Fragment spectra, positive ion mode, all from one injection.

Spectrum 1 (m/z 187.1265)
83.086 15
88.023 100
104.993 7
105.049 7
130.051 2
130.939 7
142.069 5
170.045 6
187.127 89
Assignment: By mass alone: 83.086 C6H11+. RT = 13.7 min

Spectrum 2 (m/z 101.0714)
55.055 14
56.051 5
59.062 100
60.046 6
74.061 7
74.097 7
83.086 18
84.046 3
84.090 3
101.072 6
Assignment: By mass alone: 74.061 C3H8NO+, 60.046 C2H6NO+, 59.062 C2H7N2+, 55.055 C4H7+. RT = 13.8 min

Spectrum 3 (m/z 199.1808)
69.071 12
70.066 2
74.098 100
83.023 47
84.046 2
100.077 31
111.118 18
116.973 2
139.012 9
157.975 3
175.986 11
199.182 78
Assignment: By mass alone: 111.118 C8H15+, 100.077 C5H10NO+, 74.098 C4H12N+, 69.071 C5H9+. RT = 13.8 min

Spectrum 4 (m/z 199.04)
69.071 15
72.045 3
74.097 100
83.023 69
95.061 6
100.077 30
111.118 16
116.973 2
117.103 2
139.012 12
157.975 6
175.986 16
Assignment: By mass alone: 95.061 C5H7N2+. RT = 13.8 min

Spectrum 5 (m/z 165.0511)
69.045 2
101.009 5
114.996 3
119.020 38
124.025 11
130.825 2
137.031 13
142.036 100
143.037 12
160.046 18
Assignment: Reads as magnesium adduct ion (MgC6H9N2O2+). RT = 13.8 min

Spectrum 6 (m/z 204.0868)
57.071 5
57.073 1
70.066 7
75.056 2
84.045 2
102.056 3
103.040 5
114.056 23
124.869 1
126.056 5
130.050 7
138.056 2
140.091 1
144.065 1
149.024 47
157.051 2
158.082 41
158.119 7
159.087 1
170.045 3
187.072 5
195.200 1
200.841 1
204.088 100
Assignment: By mass alone: 158.082 C7H12NO3+, 130.050 C5H8NO3+, 126.056 C6H8NO2+, 114.056 C5H8NO2+, 103.040 C4H7O3+, 102.056 C4H8NO2+, 70.066 C4H8N+, 57.071 C4H9+. RT = 13.7 min

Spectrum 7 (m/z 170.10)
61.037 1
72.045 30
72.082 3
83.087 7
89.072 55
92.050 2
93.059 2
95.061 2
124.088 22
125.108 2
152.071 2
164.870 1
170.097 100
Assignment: By mass alone: 83.087 C6H11+. RT = 13.7 min

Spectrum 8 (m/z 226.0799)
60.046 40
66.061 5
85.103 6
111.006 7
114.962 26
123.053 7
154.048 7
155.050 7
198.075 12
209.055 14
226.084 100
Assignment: By mass alone: 60.046 C2H6NO+. RT = 13.7 min

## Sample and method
Sample origin: Mycobacterium_sp
Acquired on: Q Exactive
Preparation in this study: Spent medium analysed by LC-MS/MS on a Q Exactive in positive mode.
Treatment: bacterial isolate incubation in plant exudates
Strain: URHB0044
Material: spent medium
Method: Q Exactive, positive mode, LC-MS/MS
Project: Avena isolates exudates uptake
MassIVE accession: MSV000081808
